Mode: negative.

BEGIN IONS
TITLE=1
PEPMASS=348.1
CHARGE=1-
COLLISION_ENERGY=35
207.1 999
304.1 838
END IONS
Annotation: Tentatively Ampicillin, CC1(C)SC2C(NC(=O)C(N)c3ccccc3)C(=O)N2C1C(=O)O or a related isomer (C16H19N3O4S, [M-H]-). This scan alone may not settle the call. Confidence 0.56. It comes off at 9.9 min.
Possible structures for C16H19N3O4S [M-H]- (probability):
- Ampicillin, CC1(C)SC2C(NC(=O)C(N)c3ccccc3)C(=O)N2C1C(=O)O 0.56
- CC1(C)SC2CN(NC(=O)Cc3ccccc3)C(=O)N2C1C(=O)O 0.06
- Penicillin T, CC1(C)SC2C(NC(=O)Cc3ccc(N)cc3)C(=O)N2C1C(=O)O 0.06
- cephradine, CC1=C(C(=O)O)N2C(=O)C(NC(=O)C(N)C3=CCC=CC3)C2SC1 0.04
- none of these 0.28

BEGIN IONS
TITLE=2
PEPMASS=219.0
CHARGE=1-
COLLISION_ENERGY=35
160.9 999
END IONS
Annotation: Ion formula C8H5Cl2O3-; adduct and structure open. This scan alone may not settle the call. It comes off at 9.9 min.

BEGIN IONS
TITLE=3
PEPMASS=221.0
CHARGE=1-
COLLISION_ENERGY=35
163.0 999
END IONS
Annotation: Ion formula C8H5Cl2O3-; adduct and structure open. What was isolated is the M+2 isotope of that ion. It comes off at 9.9 min.

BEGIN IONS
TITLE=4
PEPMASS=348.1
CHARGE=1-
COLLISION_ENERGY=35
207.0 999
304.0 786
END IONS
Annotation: Tentatively Ampicillin, CC1(C)SC2C(NC(=O)C(N)c3ccccc3)C(=O)N2C1C(=O)O or a related isomer (C16H19N3O4S, [M-H]-). This scan alone may not settle the call. Confidence 0.68. It comes off at 9.9 min.
Possible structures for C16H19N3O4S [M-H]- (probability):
- Ampicillin, CC1(C)SC2C(NC(=O)C(N)c3ccccc3)C(=O)N2C1C(=O)O 0.68
- Penicillin T, CC1(C)SC2C(NC(=O)Cc3ccc(N)cc3)C(=O)N2C1C(=O)O 0.03
- none of these 0.29

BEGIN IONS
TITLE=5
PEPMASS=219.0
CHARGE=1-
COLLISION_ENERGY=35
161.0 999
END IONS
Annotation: Ion formula probably C8H5Cl2O3-. It comes off at 9.9 min.

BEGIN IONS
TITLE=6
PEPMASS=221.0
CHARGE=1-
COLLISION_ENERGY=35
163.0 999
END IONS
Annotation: Ion formula C8H5Cl2O3-; adduct and structure open. What was isolated is the M+2 isotope of that ion. It comes off at 9.9 min.

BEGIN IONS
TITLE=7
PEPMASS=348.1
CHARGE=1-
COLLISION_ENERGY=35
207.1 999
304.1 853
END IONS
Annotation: Tentatively Ampicillin, CC1(C)SC2C(NC(=O)C(N)c3ccccc3)C(=O)N2C1C(=O)O or a related isomer (C16H19N3O4S, [M-H]-). This scan alone may not settle the call. Confidence 0.56. It comes off at 9.9 min.
Possible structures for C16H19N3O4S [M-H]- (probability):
- Ampicillin, CC1(C)SC2C(NC(=O)C(N)c3ccccc3)C(=O)N2C1C(=O)O 0.56
- CC1(C)SC2CN(NC(=O)Cc3ccccc3)C(=O)N2C1C(=O)O 0.03
- CC1(C(=O)O)CSC2C(NC(=O)C(N)c3ccccc3)C(=O)N2C1 0.03
- none of these 0.38

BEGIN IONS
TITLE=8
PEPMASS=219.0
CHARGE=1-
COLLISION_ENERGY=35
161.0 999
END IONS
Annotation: Ion formula probably C8H5Cl2O3-. It comes off at 9.9 min.

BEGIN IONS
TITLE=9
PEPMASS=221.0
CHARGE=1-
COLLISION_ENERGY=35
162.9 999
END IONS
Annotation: Ion formula probably C8H5Cl2O3-. What was isolated is the M+2 isotope of that ion. It comes off at 9.9 min.

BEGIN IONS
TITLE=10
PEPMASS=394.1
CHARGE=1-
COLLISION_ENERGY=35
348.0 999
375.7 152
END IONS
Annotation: Ion formula probably C17H20N3O6S-. This ion alone may not settle the call. It comes off at 9.9 min.

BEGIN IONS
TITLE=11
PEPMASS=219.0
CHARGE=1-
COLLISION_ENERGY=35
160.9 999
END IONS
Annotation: Ion formula probably C8H5Cl2O3-. This scan alone may not settle the call. It comes off at 10.0 min.

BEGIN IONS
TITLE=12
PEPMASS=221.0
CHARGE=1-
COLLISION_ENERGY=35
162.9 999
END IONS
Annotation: Ion formula probably C8H5Cl2O3-. What was isolated is the M+2 isotope of that ion. It comes off at 10.0 min.

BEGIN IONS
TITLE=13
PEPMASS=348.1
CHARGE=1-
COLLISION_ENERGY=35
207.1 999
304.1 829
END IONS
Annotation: Tentatively Ampicillin, CC1(C)SC2C(NC(=O)C(N)c3ccccc3)C(=O)N2C1C(=O)O or a related isomer (C16H19N3O4S, [M-H]-). This scan alone may not settle the call. Confidence 0.56. It comes off at 10.0 min.
Possible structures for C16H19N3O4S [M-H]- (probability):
- Ampicillin, CC1(C)SC2C(NC(=O)C(N)c3ccccc3)C(=O)N2C1C(=O)O 0.56
- CC1(C)SC2CN(NC(=O)Cc3ccccc3)C(=O)N2C1C(=O)O 0.06
- Penicillin T, CC1(C)SC2C(NC(=O)Cc3ccc(N)cc3)C(=O)N2C1C(=O)O 0.06
- cephradine, CC1=C(C(=O)O)N2C(=O)C(NC(=O)C(N)C3=CCC=CC3)C2SC1 0.04
- none of these 0.28

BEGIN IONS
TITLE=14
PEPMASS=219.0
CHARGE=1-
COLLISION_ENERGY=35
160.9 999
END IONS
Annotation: Ion formula C8H5Cl2O3-; adduct and structure open. This scan alone may not settle the call. It comes off at 10.0 min.

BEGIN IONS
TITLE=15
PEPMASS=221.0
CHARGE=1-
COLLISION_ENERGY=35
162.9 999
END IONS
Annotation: Ion formula probably C8H5Cl2O3-. What was isolated is the M+2 isotope of that ion. It comes off at 10.0 min.

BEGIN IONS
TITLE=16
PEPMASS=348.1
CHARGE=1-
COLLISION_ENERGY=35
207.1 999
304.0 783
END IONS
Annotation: Tentatively Ampicillin, CC1(C)SC2C(NC(=O)C(N)c3ccccc3)C(=O)N2C1C(=O)O or a related isomer (C16H19N3O4S, [M-H]-). This scan alone may not settle the call. Confidence 0.56. It comes off at 10.0 min.
Possible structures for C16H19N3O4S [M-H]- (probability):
- Ampicillin, CC1(C)SC2C(NC(=O)C(N)c3ccccc3)C(=O)N2C1C(=O)O 0.56
- CC1(C)SC2CN(NC(=O)Cc3ccccc3)C(=O)N2C1C(=O)O 0.06
- Penicillin T, CC1(C)SC2C(NC(=O)Cc3ccc(N)cc3)C(=O)N2C1C(=O)O 0.06
- cephradine, CC1=C(C(=O)O)N2C(=O)C(NC(=O)C(N)C3=CCC=CC3)C2SC1 0.04
- none of these 0.28

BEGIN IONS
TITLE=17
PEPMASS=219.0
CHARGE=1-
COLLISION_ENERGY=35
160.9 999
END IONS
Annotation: Ion formula probably C8H5Cl2O3-. It comes off at 10.0 min.

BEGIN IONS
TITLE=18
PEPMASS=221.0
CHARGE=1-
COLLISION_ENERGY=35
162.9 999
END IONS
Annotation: Ion formula probably C8H5Cl2O3-. What was isolated is the M+2 isotope of that ion. It comes off at 10.0 min.

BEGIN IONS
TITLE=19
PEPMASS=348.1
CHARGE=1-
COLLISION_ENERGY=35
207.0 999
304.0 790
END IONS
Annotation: Tentatively Ampicillin, CC1(C)SC2C(NC(=O)C(N)c3ccccc3)C(=O)N2C1C(=O)O or a related isomer (C16H19N3O4S, [M-H]-). This scan alone may not settle the call. Confidence 0.68. It comes off at 10.0 min.
Possible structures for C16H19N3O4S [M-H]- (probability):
- Ampicillin, CC1(C)SC2C(NC(=O)C(N)c3ccccc3)C(=O)N2C1C(=O)O 0.68
- Penicillin T, CC1(C)SC2C(NC(=O)Cc3ccc(N)cc3)C(=O)N2C1C(=O)O 0.03
- none of these 0.29

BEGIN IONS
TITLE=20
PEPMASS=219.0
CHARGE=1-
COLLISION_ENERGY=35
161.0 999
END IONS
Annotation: [M-H]- of C8H6Cl2O3; best candidate, uncertain: 2,4-Dichlorophenoxyacetic acid, O=C(O)COc1ccc(Cl)cc1Cl. It comes off at 10.0 min.

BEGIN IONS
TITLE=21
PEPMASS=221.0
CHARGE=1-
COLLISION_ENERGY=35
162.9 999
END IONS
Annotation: Ion formula probably C8H5Cl2O3-. What was isolated is the M+2 isotope of that ion. It comes off at 10.1 min.

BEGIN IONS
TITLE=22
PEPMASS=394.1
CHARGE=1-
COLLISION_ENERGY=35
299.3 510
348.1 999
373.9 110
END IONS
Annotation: Ion formula probably C17H20N3O6S-. This ion alone may not settle the call. Confidence 0.85. It comes off at 10.1 min.

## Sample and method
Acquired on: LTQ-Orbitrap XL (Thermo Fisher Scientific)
This injection: a blank or control run
Title: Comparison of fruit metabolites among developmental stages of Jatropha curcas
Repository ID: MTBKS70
